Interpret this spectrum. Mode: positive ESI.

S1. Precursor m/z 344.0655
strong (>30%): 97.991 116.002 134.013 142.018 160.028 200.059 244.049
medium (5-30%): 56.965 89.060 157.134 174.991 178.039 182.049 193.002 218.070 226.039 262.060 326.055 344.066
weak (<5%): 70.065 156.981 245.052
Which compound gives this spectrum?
By mass alone: 89.060 C4H9O2+. Tentative formulas, best first: C10H20NO8P2+ (94% of fragment height). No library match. RT = 0.4 min

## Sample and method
Organism: Homo sapiens
MS platform: Q Exactive
Study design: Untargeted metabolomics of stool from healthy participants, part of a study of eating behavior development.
Extract: ethanol-water (9:1)
Material: stool
Method: C18 RP-UHPLC, Q Exactive, positive mode
Clinical group: healthy
Data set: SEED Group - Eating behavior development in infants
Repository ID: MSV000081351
